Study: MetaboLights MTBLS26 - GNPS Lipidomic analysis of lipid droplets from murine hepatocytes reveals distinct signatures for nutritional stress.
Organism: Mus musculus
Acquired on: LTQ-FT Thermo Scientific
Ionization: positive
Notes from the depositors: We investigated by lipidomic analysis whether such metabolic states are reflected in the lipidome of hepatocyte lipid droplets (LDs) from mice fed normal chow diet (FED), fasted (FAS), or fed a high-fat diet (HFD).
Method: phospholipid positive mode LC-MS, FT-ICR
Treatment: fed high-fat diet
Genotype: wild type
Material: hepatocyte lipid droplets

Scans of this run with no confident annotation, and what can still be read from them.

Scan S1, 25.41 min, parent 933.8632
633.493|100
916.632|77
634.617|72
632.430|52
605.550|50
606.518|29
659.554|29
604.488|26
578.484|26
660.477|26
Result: Tentative composition C58H113N2O6+. Another ion of the same compound would help confirm this. Much of the strong signal is not assigned to this ion.

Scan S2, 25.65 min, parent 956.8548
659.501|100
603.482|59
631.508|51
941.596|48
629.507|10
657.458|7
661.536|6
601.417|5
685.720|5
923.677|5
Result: Tentative composition C61H114NO6+. This scan alone may not settle the call. Much of the strong signal is not assigned to this ion.

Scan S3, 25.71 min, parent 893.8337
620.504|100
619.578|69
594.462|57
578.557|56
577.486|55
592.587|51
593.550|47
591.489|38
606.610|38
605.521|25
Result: Tentative composition C56H110NO6+. What was isolated is the M+1 isotope of that ion.

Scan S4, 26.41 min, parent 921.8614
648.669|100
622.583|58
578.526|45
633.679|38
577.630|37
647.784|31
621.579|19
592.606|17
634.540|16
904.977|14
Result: Tentative composition C57H113N2O6+. Another ion of the same compound would help confirm this. (p = 0.72).
Assigned peaks: 577.630 C40H81O+; 592.606 C39H78NO2+; 621.579 C40H77O4+; 648.669 C43H86NO2+

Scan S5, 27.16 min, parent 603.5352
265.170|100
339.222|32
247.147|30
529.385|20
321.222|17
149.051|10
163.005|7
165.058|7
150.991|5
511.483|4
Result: Tentative composition C39H71O4+. Much of the strong signal is not assigned to this ion.

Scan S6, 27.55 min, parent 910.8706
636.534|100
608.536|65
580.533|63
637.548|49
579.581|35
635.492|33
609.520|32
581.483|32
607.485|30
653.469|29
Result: Tentative composition C57H114NO6+. What was isolated is the M+2 isotope of that ion.

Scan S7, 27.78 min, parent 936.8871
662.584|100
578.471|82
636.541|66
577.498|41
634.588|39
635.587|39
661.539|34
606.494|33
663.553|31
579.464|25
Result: Tentative composition C59H116NO6+. What was isolated is the M+2 isotope of that ion.

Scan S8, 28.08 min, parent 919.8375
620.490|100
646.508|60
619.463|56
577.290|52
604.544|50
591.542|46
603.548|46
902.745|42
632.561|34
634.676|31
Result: Tentative composition C57H111N2O6+. Another ion of the same compound would help confirm this. Much of the strong signal is not assigned to this ion.

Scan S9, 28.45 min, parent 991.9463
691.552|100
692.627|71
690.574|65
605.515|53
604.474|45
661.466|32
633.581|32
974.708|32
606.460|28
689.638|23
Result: Tentative composition C63H124NO6+. What was isolated is the M+1 isotope of that ion.

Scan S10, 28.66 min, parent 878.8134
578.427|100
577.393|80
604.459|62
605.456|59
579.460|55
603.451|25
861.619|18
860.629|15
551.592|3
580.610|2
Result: Tentative composition C55H108NO6+. This scan alone may not settle the call. Much of the strong signal is not assigned to this ion.

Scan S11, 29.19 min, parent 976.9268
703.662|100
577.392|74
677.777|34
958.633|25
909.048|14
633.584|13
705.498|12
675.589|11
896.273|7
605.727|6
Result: Tentative composition C62H122NO6+.

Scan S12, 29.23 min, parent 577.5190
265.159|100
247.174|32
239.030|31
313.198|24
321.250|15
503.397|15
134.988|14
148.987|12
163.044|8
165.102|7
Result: Tentative composition C37H69O4+.

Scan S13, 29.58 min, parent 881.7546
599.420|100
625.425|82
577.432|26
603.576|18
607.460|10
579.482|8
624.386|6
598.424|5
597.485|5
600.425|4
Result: Tentative composition C55H102NaO6+. Another ion of the same compound would help confirm this. Much of the strong signal is not assigned to this ion.

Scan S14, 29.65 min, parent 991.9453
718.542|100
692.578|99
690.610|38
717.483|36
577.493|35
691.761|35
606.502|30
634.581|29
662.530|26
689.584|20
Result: Tentative composition C63H124NO6+. What was isolated is the M+1 isotope of that ion.

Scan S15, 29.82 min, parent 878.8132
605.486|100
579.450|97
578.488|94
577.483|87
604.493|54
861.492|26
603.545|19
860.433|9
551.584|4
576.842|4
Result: Tentative composition C55H108NO6+. This scan alone may not settle the call. Much of the strong signal is not assigned to this ion.

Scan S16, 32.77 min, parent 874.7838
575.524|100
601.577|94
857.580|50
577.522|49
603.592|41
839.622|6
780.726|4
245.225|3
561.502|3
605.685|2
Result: Tentative composition C55H104NO6+. (p = 0.78).
Assigned peaks: 575.524 C34H71O6+; 577.522 C37H69O4+; 601.577 C37H77O5+; 780.726 C52H94NO3+

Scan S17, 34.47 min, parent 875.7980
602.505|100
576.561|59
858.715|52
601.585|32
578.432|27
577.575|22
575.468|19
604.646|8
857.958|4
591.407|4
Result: Tentative composition C55H104NO6+. What was isolated is the M+1 isotope of that ion.
